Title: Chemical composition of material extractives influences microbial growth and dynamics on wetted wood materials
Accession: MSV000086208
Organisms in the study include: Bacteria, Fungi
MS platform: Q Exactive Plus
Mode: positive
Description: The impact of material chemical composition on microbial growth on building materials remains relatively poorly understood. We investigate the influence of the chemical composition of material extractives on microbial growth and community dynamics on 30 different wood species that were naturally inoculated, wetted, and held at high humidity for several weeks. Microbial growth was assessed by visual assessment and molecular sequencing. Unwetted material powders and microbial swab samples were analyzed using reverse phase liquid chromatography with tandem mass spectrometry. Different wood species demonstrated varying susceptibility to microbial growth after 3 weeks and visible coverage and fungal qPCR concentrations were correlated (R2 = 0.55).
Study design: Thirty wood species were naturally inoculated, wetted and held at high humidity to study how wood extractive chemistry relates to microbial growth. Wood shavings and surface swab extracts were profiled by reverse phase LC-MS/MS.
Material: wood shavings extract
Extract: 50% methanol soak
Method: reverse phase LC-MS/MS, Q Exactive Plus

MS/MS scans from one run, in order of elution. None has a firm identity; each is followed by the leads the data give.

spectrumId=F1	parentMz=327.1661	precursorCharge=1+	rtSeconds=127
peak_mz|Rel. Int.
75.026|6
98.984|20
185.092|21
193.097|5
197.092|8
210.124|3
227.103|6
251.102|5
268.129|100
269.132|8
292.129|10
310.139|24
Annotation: Best ion formula, uncertain: C14H23N4O5+.
Fragment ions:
- 185.092 = C8H13N2O3+
- 193.097 = C10H13N2O2+
- 197.092 = C9H13N2O3+
- 227.103 = C10H15N2O4+
- 251.102 = C12H15N2O4+
- 268.129 = C12H18N3O4+
- 292.129 = C14H18N3O4+
- 310.139 = C14H20N3O5+

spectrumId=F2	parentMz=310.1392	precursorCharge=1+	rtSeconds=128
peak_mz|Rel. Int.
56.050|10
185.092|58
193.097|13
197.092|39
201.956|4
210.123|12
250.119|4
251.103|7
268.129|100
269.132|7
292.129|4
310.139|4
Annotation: Best ion formula, uncertain: C14H20N3O5+.
Fragment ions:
- 56.050 = C3H6N+
- 185.092 = C8H13N2O3+
- 193.097 = C10H13N2O2+
- 197.092 = C9H13N2O3+
- 210.123 = C10H16N3O2+
- 250.119 = C12H16N3O3+
- 251.103 = C12H15N2O4+
- 268.129 = C12H18N3O4+
- 310.139 = C14H20N3O5+ precursor

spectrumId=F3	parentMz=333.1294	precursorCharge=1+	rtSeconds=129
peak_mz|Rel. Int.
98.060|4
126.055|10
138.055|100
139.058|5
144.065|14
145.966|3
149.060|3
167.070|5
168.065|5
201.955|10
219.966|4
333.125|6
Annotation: Candidate ion formulas, none certain: C13H21N2O8+ 0.23.

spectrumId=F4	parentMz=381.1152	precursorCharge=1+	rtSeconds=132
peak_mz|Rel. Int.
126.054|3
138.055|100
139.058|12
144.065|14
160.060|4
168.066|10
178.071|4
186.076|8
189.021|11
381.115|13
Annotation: Composition C16H22NaO9+; not identified further. This ion alone may not settle the call. Some main peaks are unassigned, so the spectrum may be mixed.

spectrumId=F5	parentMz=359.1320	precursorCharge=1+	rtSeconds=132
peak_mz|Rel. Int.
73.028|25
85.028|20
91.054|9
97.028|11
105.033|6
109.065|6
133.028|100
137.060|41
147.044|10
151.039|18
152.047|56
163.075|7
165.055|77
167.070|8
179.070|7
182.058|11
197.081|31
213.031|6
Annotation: Best ion formula, uncertain: C16H23O9+. This ion alone may not settle the call.
Fragment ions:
- 73.028 = C3H5O2+
- 85.028 = C4H5O2+
- 91.054 = C7H7+
- 97.028 = C5H5O2+
- 105.033 = C7H5O+
- 109.065 = C7H9O+
- 133.028 = C8H5O2+
- 137.060 = C8H9O2+
- 147.044 = C9H7O2+
- 151.039 = C8H7O3+
- 163.075 = C10H11O2+
- 165.055 = C9H9O3+
- 167.070 = C9H11O3+
- 179.070 = C10H11O3+
- 197.081 = C10H13O4+

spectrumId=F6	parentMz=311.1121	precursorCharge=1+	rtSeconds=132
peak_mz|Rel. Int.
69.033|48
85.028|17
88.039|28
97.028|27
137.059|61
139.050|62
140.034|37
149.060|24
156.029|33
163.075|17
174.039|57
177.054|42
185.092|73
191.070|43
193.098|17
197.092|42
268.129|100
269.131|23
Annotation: Best ion formula, uncertain: C15H19O7+. A better scan would help confirm this. Some main peaks are unassigned, so the spectrum may be mixed.

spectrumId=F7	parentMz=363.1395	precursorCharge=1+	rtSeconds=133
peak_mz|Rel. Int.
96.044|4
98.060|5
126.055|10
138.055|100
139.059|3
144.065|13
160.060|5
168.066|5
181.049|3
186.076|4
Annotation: Best ion formula, uncertain: C14H23N2O9+.
Fragment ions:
- 96.044 = C5H6NO+
- 98.060 = C5H8NO+
- 126.055 = C6H8NO2+
- 138.055 = C7H8NO2+
- 144.065 = C6H10NO3+
- 160.060 = C6H10NO4+
- 168.066 = C8H10NO3+

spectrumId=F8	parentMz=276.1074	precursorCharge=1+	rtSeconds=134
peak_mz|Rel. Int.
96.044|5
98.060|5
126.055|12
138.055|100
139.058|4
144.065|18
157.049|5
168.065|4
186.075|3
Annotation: Likely N-Acetylmuramic Acid, CC(=O)NC1C(O)OC(CO)C(O)C1OC(C)C(=O)O (C11H19NO8, [M+H-H2O]+). Likely class: Organooxygen compounds.
Ranked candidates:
- 77% N-Acetylmuramic Acid, CC(=O)NC1C(O)OC(CO)C(O)C1OC(C)C(=O)O as [M+H-H2O]+
- 13% CC(O)=NC1C2OCC(O2)C(O)C1OC(C)C(=O)O as [M+H]+
- 10% something else
Fragment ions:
- 96.044 = C5H6NO+
- 98.060 = C5H8NO+
- 126.055 = C6H8NO2+
- 138.055 = C7H8NO2+
- 144.065 = C6H10NO3+
- 157.049 = C7H9O4+

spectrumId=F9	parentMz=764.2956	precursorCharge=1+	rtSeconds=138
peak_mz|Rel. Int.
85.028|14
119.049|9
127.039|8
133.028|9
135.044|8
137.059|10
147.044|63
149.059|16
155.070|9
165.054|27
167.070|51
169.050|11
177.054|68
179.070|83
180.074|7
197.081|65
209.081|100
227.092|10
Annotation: Best ion formula, uncertain: C33H50NO19+.
Fragment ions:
- 85.028 = C4H5O2+
- 119.049 = C8H7O+
- 127.039 = C6H7O3+
- 133.028 = C8H5O2+
- 135.044 = C8H7O2+
- 137.059 = C8H9O2+
- 147.044 = C9H7O2+
- 149.059 = C9H9O2+
- 155.070 = C8H11O3+
- 165.054 = C9H9O3+
- 167.070 = C9H11O3+
- 169.050 = C8H9O4+
- 177.054 = C10H9O3+
- 179.070 = C10H11O3+
- 197.081 = C10H13O4+
- 209.081 = C11H13O4+
- 227.092 = C11H15O5+

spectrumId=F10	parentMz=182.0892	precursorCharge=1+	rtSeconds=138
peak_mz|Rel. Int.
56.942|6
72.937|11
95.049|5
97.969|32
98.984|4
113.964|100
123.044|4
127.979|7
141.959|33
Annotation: Best ion formula, uncertain: C10H13O3+. The selected precursor is its M+1 isotope peak.

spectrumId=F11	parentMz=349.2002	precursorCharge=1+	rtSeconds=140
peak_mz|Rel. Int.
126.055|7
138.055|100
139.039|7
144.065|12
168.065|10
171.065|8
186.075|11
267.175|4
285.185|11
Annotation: Precursor loses CH2O2 + H2O to 285.185. Fragments with one fitting formula: 144.065 C6H10NO3+.

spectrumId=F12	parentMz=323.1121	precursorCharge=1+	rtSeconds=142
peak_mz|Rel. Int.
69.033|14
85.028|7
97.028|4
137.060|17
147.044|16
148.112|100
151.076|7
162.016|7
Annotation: Composition C16H19O7+; not identified further. This ion alone may not settle the call. Some main peaks are unassigned, so the spectrum may be mixed.

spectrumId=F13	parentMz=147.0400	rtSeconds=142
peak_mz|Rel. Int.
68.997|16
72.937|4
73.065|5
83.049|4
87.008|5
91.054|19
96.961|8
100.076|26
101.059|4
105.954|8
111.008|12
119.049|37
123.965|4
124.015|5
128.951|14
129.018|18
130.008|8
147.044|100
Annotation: Fragments with one fitting formula: 91.054 C7H7+, 87.008 C3H3O3+. Often a marker: 91.054 (benzyl or tropylium); isomers are possible.

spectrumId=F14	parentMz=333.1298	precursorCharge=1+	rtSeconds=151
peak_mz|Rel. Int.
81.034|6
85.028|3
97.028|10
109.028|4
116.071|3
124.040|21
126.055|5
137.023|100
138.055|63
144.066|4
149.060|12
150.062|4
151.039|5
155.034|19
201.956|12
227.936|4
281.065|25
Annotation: Candidate ion formulas, none certain: C13H21N2O8+ 0.12.

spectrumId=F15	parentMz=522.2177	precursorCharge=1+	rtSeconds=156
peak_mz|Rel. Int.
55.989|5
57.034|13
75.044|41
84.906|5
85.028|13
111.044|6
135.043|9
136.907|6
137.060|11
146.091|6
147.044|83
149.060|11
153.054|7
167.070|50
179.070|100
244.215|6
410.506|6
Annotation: C22H36NO13+; most likely C22H32O13 as [M+NH4]+. No structure assigned.
Fragment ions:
- 57.034 = C3H5O+
- 75.044 = C3H7O2+
- 85.028 = C4H5O2+
- 111.044 = C6H7O2+
- 135.043 = C8H7O2+
- 137.060 = C8H9O2+
- 147.044 = C9H7O2+
- 149.060 = C9H9O2+
- 153.054 = C8H9O3+
- 167.070 = C9H11O3+
- 179.070 = C10H11O3+

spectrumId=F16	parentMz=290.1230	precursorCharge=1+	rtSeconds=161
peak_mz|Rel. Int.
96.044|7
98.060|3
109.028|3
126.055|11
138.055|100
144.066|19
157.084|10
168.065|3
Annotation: Precursor loses C6H10O4 to 144.066. Fragments with one fitting formula: 144.066 C6H10NO3+.

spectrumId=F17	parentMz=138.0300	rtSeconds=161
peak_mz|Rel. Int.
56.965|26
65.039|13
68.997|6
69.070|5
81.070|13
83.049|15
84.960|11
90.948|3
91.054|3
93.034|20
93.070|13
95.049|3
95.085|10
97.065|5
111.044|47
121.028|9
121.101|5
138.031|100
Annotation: Fragments with one fitting formula: 65.039 C5H5+.

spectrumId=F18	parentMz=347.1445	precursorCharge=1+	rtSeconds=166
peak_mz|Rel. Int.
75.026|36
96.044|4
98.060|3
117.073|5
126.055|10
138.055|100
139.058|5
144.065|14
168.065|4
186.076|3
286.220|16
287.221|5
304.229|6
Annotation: Best ion formula, uncertain: C14H23N2O8+.
Ranked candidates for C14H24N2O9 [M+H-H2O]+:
- 11% (NAM)-A, CC(=O)NC1C(O)OC(CO)C(O)C1OC(C)C(=O)NC(C)C(=O)O
- 89% something else
Fragment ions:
- 96.044 = C5H6NO+
- 126.055 = C6H8NO2+
- 138.055 = C7H8NO2+
- 144.065 = C6H10NO3+
- 168.065 = C8H10NO3+

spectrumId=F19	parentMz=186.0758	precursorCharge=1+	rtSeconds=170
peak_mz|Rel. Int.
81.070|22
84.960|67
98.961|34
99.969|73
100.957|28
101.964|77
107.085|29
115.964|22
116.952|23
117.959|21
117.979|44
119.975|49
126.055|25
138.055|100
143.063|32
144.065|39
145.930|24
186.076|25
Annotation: Composition C8H12NO4+; not identified further. A better scan would help confirm this. Some main peaks are unassigned, so the spectrum may be mixed.

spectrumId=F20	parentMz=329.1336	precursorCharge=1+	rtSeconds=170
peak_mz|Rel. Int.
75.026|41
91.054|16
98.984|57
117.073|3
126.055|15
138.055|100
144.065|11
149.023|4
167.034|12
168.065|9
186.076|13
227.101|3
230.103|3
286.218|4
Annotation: Precursor loses C8H13NO5 to 126.055. Fragments with one fitting formula: 91.054 C7H7+. Often a marker: 91.054 (benzyl or tropylium); isomers are possible.

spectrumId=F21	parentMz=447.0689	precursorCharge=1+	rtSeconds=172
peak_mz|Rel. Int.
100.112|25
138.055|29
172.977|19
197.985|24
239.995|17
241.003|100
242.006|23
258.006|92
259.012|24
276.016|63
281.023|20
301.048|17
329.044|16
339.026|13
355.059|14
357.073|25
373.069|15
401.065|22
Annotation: Precursor loses CH2O2 to 401.065, C2H2O3 to 373.069. Fragments with one fitting formula: 100.112 C6H14N+. Candidate ion formulas, none certain: C16H19N2O11S+ 0.20; C20H19N2O6S2+ 0.16.

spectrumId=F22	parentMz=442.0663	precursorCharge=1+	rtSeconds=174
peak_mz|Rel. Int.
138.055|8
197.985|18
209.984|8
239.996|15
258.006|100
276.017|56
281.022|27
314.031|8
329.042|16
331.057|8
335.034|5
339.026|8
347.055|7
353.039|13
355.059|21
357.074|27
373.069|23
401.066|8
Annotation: Candidate ion formulas, none certain: C20H18ClNNaO7+ 0.12.

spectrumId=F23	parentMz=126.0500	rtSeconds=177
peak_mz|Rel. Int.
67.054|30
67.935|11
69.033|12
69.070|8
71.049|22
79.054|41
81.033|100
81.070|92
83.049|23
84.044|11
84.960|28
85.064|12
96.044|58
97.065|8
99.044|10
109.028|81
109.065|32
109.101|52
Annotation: Fragments with one fitting formula: 81.070 C6H9+, 79.054 C6H7+, 67.054 C5H7+.

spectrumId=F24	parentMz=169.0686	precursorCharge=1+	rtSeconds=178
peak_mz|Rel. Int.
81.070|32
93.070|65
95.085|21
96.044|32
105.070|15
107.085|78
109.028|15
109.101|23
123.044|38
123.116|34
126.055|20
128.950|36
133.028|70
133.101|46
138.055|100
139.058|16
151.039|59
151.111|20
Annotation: Fragments with one fitting formula: 109.101 C8H13+, 107.085 C8H11+, 93.070 C7H9+, 81.070 C6H9+.

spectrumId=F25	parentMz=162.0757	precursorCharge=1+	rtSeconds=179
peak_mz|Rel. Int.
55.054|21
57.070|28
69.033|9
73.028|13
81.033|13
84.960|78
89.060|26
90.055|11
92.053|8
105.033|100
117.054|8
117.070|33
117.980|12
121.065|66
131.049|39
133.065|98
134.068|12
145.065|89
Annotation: Fragments with one fitting formula: 117.054 C5H9O3+, 90.055 C3H8NO2+, 89.060 C4H9O2+, 73.028 C3H5O2+, 57.070 C4H9+, 55.054 C4H7+. Often a marker: 89.060 (polyethylene glycol unit); isomers are possible.
